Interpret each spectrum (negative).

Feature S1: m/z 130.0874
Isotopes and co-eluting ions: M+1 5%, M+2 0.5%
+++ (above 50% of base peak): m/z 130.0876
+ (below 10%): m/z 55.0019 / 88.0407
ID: Composition C6H12NO2-; not identified further. A better scan would help confirm this. (p = 0.96). Retention 1053 s. CE 40.
Annotated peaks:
88.0407 = C3H6NO2- (loss of C3H6)
130.0876 = C6H12NO2- precursor

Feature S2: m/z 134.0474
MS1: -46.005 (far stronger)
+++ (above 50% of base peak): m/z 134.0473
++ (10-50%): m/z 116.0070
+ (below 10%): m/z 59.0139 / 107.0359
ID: Composition C5H4N5-; not identified further. Retention 1039 s. CE 40.

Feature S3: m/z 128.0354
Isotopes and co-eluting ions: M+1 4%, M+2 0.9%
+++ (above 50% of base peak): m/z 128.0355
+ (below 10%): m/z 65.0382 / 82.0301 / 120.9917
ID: Composition C5H6NO3-; not identified further. Retention 1058 s. CE 40.

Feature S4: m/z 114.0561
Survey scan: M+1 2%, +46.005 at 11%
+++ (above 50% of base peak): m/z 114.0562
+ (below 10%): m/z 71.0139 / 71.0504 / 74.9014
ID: C5H8NO2-; most likely C5H9NO2 as [M-H]-. No structure assigned. (p = 0.85). Retention 1099 s. CE 40.
Annotated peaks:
71.0139 = C3H3O2- (loss of C2H5N)
71.0504 = C4H7O- (loss of HNCO)
114.0562 = C5H8NO2- precursor

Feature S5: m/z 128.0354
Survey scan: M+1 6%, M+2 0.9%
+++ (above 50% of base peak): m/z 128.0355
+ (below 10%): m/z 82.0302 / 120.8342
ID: Composition C5H6NO3-; not identified further. A better scan would help confirm this. (p = 0.98). Retention 1037 s. CE 40.
Annotated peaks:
82.0302 = C4H4NO- (loss of CH2O2)
128.0355 = C5H6NO3- precursor

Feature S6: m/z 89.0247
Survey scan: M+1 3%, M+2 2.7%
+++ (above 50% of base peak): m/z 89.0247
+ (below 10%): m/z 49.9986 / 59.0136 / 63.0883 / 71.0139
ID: C3H5O3-; most likely C3H6O3 as [M-H]-. No structure assigned. (p = 0.75). Retention 1095 s. CE 40.
Candidates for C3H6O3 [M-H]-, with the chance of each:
1,1-dihydroxypropan-2-one, CC(=O)C(O)O (0.25)
3-hydroxypropionic acid, O=C(O)CCO (0.09)
Dihydroxyacetone, O=C(CO)CO (0.09)
not listed (0.57)
Annotated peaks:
59.0136 = C2H3O2- (loss of CH2O)
71.0139 = C3H3O2- (loss of H2O)
89.0247 = C3H5O3- precursor

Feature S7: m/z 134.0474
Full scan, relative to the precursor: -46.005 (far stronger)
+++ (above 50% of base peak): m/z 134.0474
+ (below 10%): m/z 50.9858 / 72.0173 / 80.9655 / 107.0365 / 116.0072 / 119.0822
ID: Composition C5H4N5-; not identified further. Retention 1081 s. CE 40.

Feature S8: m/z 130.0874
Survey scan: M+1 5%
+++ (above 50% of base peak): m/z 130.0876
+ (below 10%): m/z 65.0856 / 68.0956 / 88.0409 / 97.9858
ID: Composition C6H12NO2-; not identified further. Retention 1074 s. CE 40.

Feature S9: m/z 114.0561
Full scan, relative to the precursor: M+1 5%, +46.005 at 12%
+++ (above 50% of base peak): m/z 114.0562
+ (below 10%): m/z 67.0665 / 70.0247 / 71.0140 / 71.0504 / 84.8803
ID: C5H8NO2-; most likely C5H9NO2 as [M-H]-. No structure assigned. (p = 0.74). Retention 1050 s. CE 40.
Annotated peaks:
71.0140 = C3H3O2- (loss of C2H5N)
71.0504 = C4H7O- (loss of HNCO)
114.0562 = C5H8NO2- precursor

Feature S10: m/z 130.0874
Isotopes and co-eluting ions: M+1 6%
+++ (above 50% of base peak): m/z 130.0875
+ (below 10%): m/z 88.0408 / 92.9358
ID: Composition C6H12NO2-; not identified further. A better scan would help confirm this. (p = 0.95). Retention 1097 s. CE 40.
Annotated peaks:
88.0408 = C3H6NO2- (loss of C3H6)
130.0875 = C6H12NO2- precursor

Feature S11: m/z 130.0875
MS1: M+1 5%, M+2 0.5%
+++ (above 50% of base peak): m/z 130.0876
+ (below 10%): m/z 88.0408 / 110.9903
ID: Composition C6H12NO2-; not identified further. A better scan would help confirm this. (p = 0.96). Retention 1032 s. CE 40.
Annotated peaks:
88.0408 = C3H6NO2- (loss of C3H6)
130.0876 = C6H12NO2- precursor

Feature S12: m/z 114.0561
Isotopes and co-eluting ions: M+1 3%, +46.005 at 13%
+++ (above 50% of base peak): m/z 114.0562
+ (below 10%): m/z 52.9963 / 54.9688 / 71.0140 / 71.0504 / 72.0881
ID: C5H8NO2-; most likely C5H9NO2 as [M-H]-. No structure assigned. (p = 0.82). Retention 1086 s. CE 40.
Annotated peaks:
71.0140 = C3H3O2- (loss of C2H5N)
71.0504 = C4H7O- (loss of HNCO)
114.0562 = C5H8NO2- precursor

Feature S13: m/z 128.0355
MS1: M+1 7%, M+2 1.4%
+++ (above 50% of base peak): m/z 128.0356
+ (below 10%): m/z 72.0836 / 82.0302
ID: Composition C5H6NO3-; not identified further. Likely class: Carboxylic acids and derivatives. A better scan would help confirm this. (p = 0.98). Retention 1027 s. CE 40.
Annotated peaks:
82.0302 = C4H4NO- (loss of CH2O2)
128.0356 = C5H6NO3- precursor

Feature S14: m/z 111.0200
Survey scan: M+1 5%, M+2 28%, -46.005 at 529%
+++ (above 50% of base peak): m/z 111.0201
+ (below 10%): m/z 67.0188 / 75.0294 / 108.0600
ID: Composition C4H3N2O2-; not identified further. Retention 1088 s. CE 40.

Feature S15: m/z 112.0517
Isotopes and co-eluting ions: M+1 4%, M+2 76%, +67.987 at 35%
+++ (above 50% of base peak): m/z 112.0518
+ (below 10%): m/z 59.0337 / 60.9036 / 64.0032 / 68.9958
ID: C4H6N3O-; most likely C4H7N3O as [M-H]-. No structure assigned. Retention 1071 s. CE 40.

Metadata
Organism or sample type: Mus musculus
Mass spectrometer: Thermo Q Exactive Plus Orbitrap
Run details: genotype: ApoE knockout; treatment: untreated; material: bone marrow-derived macrophages; chromatography: HILIC; XBridge Amide (100 x 4.6mm, 3.5um)
Study: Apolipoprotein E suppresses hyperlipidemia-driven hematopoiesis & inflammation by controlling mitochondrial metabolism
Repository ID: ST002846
